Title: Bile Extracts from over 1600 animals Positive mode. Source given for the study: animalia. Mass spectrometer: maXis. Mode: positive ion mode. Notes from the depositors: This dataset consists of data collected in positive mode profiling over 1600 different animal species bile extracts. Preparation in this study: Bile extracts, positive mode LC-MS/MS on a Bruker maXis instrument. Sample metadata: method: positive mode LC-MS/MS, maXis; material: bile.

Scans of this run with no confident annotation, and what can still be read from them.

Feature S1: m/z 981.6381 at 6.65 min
S (over 33%): 395.2948 413.3033 503.3298 479.2850 399.3252 | M (8 to 33%): 414.3063 271.2000 461.2765 396.2937 431.3174 [C27H43O4+]
What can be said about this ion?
Tentative composition C59H90NaO10+. This ion alone may not settle the call. Confidence 0.69.

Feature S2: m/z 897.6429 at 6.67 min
S (over 33%): 395.2920 [C27H39O2+] 253.1928 255.2074 271.2037 [C19H27O+] | M (8 to 33%): 396.2939 413.3032 [C27H41O3+] 825.6088 [C54H81O6+] | W (up to 8%): 254.1957 377.2819 [C27H37O+] 272.2058
What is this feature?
Tentative composition C54H89O10+. Confidence 0.61.
Possible structures for C27H44O5 [2M+H]+ (probability): CC1CCC(C(C)C2CCC3C4C(O)CC5CC(O)CCC5(C)C4CC(O)C23C)OC1=O, p=0.08; CC(=CCCC(C)C1CCC2C3C(O)CC4CC(O)CCC4(C)C3CC(O)C12C)C(=O)O, p=0.07; not listed, p=0.85

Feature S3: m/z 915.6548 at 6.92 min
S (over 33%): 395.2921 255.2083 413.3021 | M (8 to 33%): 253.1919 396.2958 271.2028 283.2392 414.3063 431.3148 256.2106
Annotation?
Tentative composition C58H89O8+. What was isolated is the M+2 isotope of that ion. Confidence 0.64.

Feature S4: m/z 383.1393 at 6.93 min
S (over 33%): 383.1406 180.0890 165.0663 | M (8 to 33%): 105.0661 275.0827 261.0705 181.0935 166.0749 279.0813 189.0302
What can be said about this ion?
Likely formula C22H23O4P ([M+H]+, ion C22H24O4P+).

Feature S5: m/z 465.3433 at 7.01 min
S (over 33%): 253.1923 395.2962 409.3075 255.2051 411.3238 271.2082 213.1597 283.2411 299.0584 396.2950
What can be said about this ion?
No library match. No formula scored well.

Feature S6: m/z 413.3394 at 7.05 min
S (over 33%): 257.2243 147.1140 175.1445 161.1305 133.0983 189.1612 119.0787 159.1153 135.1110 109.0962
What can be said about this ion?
Tentative composition C28H45O2+. Some main peaks are unassigned, so the spectrum may be mixed.

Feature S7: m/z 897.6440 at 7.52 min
S (over 33%): 395.2928 [C27H39O2+] 253.1930 413.3031 [C27H41O3+] 255.2083 [C19H27+] | M (8 to 33%): 396.2964 271.2032 [C19H27O+] 414.3063 254.1973 397.3026 | W (up to 8%): 825.6058 [C54H81O6+]
Identity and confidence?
Tentative composition C54H89O10+. Class: Steroids and steroid derivatives. Confidence 0.61.
Possible structures for C27H44O5 [2M+H]+ (probability): CC1CCC(C(C)C2CCC3C4C(O)CC5CC(O)CCC5(C)C4CC(O)C23C)OC1=O, p=0.08; CC(=CCCC(C)C1CCC2C3C(O)CC4CC(O)CCC4(C)C3CC(O)C12C)C(=O)O, p=0.07; not listed, p=0.85

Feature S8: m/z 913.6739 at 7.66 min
S (over 33%): 411.3230 395.2919 255.2067 [C14H27N2O2+] | M (8 to 33%): 412.3262 413.3017 409.3074 396.2961 253.1929 271.2032 431.3123
What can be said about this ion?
Tentative composition C50H97N4O6S2+. This ion alone may not settle the call. Confidence 0.65.
